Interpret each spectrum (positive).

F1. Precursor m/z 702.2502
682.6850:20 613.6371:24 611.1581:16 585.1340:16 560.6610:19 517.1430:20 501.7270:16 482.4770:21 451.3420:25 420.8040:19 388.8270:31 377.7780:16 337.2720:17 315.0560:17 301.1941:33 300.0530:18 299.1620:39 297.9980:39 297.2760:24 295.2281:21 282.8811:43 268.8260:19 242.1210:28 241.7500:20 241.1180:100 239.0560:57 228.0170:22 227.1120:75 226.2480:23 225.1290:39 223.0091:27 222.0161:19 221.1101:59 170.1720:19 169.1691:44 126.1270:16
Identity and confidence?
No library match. No confident formula. Eluted at 2.6 min.

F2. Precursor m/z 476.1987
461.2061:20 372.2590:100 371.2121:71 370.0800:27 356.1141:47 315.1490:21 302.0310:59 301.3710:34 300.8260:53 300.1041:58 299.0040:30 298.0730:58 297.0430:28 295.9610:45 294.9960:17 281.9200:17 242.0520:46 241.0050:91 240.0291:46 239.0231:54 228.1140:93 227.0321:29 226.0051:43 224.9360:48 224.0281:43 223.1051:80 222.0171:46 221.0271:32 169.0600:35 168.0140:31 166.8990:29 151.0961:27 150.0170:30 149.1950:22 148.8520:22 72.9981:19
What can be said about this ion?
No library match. No confident formula. Eluted at 2.8 min.

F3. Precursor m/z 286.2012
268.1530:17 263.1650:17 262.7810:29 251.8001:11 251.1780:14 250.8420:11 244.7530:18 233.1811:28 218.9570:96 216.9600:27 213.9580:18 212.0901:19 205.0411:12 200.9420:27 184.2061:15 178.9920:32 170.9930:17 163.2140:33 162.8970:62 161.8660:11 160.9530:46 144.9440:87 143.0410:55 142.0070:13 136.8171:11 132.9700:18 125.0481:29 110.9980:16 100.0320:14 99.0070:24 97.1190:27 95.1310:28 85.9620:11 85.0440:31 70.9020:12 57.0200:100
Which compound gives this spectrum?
Tentative composition C15H28NO4+. Some main peaks are unassigned, so the spectrum may be mixed. Eluted at 2.6 min.

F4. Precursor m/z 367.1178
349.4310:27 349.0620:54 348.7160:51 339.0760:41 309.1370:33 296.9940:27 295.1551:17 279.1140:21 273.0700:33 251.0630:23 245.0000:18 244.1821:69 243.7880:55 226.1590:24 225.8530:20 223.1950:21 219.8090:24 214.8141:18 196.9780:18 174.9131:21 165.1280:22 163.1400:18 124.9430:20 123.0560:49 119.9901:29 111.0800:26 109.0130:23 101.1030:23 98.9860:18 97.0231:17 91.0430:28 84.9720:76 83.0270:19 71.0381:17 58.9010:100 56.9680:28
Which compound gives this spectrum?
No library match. No confident formula. Eluted at 2.7 min.

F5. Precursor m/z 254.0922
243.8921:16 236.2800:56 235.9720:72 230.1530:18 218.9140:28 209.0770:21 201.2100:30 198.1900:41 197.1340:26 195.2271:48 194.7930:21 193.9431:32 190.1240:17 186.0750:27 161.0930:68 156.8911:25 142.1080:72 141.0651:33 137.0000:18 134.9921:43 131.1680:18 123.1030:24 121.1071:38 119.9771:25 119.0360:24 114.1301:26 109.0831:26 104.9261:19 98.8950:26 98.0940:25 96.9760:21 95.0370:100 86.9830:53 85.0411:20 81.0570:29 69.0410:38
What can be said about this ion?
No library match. No confident formula. Eluted at 2.7 min.

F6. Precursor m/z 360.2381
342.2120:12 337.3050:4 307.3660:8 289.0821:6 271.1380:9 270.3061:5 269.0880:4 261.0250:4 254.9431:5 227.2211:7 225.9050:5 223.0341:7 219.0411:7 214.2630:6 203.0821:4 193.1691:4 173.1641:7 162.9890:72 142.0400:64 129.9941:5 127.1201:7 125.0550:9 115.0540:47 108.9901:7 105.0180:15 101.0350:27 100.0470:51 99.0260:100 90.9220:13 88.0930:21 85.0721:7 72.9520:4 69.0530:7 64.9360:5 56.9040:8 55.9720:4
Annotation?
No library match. No confident formula. Eluted at 2.6 min.

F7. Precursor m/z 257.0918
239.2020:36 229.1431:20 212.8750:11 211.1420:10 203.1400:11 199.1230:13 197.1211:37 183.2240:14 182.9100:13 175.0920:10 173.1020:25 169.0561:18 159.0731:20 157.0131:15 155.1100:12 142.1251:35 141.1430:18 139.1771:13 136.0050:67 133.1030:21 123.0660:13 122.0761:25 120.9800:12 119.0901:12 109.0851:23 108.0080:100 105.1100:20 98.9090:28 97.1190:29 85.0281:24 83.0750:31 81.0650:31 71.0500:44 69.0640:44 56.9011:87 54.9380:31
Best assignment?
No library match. No confident formula. Eluted at 2.7 min.

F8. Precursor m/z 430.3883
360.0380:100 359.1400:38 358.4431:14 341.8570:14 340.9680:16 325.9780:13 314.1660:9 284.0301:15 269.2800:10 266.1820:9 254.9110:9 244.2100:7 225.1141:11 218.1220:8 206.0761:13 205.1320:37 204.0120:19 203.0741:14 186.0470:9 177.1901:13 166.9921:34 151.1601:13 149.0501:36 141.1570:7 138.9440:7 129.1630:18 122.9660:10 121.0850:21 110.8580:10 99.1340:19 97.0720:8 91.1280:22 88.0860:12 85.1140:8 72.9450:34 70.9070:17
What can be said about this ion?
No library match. No confident formula. Eluted at 2.7 min.

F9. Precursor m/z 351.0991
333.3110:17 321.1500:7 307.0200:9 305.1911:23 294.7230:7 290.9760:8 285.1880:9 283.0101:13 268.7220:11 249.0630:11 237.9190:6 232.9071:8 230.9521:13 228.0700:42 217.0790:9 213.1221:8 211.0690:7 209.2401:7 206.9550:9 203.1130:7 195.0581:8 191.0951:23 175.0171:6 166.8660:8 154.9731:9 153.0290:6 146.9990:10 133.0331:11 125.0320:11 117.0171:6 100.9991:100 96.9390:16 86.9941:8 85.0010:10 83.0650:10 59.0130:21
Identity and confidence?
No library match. No confident formula. Eluted at 2.7 min.

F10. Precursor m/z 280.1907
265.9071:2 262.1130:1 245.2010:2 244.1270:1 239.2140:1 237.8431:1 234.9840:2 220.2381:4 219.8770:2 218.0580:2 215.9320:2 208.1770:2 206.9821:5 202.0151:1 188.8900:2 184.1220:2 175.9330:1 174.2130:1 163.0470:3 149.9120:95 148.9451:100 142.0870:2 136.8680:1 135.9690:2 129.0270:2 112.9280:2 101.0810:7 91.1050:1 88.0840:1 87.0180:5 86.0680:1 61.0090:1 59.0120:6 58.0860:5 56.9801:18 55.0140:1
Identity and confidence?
Tentative composition C16H26NO3+. Some main peaks are unassigned, so the spectrum may be mixed. Eluted at 2.7 min.

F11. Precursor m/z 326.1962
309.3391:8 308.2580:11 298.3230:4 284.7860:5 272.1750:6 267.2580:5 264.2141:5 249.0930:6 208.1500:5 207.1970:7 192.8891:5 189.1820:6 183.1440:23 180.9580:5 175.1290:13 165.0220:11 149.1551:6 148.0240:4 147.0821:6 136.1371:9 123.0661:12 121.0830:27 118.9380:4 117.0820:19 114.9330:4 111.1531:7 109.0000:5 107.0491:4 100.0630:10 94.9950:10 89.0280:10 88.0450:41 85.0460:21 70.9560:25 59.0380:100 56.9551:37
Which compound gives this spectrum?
Tentative composition C17H28NO5+. A better scan would help confirm this. Some main peaks are unassigned, so the spectrum may be mixed. Eluted at 2.7 min.

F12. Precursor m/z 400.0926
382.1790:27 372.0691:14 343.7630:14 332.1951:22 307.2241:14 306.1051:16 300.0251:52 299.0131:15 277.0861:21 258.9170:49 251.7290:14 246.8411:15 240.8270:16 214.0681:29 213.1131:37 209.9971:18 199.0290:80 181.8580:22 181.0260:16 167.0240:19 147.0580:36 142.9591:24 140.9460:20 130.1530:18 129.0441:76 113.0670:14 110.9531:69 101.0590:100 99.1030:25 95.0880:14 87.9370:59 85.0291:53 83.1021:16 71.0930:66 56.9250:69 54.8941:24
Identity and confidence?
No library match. No confident formula. Eluted at 2.7 min.

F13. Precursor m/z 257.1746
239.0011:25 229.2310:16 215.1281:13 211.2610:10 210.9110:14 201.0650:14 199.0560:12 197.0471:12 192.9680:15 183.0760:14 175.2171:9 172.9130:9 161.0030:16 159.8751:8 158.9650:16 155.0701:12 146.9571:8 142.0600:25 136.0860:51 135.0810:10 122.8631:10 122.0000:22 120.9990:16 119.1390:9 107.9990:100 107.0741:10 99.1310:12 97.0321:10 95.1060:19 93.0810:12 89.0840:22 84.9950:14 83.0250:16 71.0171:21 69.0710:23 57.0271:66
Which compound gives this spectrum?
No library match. No confident formula. Losses from the precursor: C3H6 to 215.1281. Eluted at 2.7 min.

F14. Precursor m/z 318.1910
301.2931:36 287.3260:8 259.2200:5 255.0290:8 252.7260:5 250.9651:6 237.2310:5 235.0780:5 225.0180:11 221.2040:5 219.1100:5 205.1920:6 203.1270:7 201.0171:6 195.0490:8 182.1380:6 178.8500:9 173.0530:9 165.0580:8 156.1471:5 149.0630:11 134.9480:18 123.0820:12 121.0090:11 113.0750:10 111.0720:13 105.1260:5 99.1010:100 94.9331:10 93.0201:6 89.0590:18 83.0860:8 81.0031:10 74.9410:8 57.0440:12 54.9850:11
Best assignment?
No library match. No confident formula. Eluted at 2.7 min.

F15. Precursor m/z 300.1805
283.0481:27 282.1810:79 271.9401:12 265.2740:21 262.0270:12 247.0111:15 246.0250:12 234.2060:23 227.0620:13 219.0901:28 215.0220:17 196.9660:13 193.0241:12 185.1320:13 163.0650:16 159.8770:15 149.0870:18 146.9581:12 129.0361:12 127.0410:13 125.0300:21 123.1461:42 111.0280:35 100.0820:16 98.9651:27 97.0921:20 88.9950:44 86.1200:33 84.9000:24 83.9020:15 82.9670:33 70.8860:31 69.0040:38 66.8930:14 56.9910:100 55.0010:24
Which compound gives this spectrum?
Tentative composition C15H26NO5+. Some main peaks are unassigned, so the spectrum may be mixed. Eluted at 2.6 min.

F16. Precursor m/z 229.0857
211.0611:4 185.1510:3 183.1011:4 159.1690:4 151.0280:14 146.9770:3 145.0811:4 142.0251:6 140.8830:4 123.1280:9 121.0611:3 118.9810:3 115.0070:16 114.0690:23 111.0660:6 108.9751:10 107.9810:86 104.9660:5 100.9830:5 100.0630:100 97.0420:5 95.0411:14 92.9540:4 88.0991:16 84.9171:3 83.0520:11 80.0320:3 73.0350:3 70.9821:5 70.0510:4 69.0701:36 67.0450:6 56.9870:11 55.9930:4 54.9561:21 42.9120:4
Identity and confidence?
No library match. No confident formula. Eluted at 2.7 min.

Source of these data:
Species: Homo sapiens
Instrument: Orbitrap Eclipse
Material: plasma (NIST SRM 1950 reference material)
Method: MS/MS in quadrupole linear ion trap
Study: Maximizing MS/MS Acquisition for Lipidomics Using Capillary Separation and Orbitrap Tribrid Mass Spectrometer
Keywords: lipidomics, nanoLC, tribrid instrument
